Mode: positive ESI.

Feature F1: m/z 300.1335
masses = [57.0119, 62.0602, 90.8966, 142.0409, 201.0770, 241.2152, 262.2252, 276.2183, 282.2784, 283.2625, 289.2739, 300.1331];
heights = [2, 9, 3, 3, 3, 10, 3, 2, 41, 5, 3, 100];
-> Tentative composition C16H18N3O3+. The call may need more than this one scan. Observed at 817 s.

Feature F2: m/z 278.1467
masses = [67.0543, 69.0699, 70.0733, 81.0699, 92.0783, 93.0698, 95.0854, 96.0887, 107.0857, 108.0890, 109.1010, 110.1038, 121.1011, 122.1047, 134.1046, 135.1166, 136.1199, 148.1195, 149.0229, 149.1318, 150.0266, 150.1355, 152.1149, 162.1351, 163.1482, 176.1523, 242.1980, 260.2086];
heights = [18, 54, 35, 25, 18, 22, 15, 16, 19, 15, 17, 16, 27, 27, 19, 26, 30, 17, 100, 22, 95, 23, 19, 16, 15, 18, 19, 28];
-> Tentative composition C16H21O4+. The selected precursor is its M+1 isotope peak. Observed at 824 s.

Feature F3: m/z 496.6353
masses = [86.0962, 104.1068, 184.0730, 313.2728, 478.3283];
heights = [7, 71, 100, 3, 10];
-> Low-mass fragments fit 104.1068 C5H14NO+, 86.0962 C5H12N+. Formula: undetermined. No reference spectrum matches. Observed at 814 s.

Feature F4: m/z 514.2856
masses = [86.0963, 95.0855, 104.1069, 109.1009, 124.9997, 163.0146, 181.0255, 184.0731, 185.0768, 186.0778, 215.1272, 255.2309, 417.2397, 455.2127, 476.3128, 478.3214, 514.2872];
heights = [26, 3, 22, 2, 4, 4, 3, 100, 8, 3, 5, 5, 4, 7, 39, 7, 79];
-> Low-mass fragments fit 104.1069 C5H14NO+, 86.0963 C5H12N+. Formula: undetermined. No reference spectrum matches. Observed at 824 s.

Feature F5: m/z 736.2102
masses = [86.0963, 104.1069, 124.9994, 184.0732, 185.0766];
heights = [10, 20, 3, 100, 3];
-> Low-mass fragments fit 104.1069 C5H14NO+, 86.0963 C5H12N+. Formula: undetermined. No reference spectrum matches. Observed at 817 s.

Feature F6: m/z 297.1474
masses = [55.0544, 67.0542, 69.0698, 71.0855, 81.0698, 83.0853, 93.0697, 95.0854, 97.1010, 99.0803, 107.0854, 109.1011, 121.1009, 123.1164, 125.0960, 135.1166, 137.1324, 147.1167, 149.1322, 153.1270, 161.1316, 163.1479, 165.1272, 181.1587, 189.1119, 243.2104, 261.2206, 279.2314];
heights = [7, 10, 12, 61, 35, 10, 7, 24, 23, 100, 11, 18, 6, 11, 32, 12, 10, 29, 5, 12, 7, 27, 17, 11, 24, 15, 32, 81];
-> Low-mass fragments fit 165.1272 C11H17O+, 163.1479 C12H19+, 153.1270 C10H17O+, 149.1322 C11H17+, 147.1167 C11H15+, 137.1324 C10H17+, 135.1166 C10H15+, 125.0960 C8H13O+, 123.1164 C9H15+, 121.1009 C9H13+, 109.1011 C8H13+, 107.0854 C8H11+, 99.0803 C6H11O+, 97.1010 C7H13+, 95.0854 C7H11+, 93.0697 C7H9+, 83.0853 C6H11+, 81.0698 C6H9+, 71.0855 C5H11+, 69.0698 C5H9+, 67.0542 C5H7+, 55.0544 C4H7+. Formula: undetermined. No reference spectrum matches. Observed at 815 s.

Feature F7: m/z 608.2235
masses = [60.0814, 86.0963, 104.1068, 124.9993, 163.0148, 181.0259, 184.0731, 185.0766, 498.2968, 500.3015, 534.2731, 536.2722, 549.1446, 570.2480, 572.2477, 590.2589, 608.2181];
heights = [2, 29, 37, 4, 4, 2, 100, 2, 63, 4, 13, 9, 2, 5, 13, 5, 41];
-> Losses from the precursor: HCl to 572.2477. Low-mass fragments fit 104.1068 C5H14NO+, 86.0963 C5H12N+. Formula: undetermined. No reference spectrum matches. Observed at 820 s.

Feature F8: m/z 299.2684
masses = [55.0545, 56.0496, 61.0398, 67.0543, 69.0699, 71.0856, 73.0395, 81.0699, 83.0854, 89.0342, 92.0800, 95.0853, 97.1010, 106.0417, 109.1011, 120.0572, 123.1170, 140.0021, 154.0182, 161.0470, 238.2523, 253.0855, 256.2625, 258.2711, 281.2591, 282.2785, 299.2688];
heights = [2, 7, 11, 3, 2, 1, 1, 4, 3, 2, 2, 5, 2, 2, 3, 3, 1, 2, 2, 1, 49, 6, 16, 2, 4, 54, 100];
annotation = ["", "C3H6N+", "", "C5H7+", "", "", "", "C6H9+", "C6H11+", "", "", "C7H11+", "", "", "C8H13+", "", "", "", "", "", "C16H32N+ loss of CH3NO2", "", "C16H34NO+ loss of HNCO", "", "C17H33N2O+ loss of H2O", "", "precursor"]
-> Composition C17H35N2O2+; not identified further. Observed at 820 s.

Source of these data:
Organism: Homo sapiens
Material: serum (reference material SRM 971)
Method: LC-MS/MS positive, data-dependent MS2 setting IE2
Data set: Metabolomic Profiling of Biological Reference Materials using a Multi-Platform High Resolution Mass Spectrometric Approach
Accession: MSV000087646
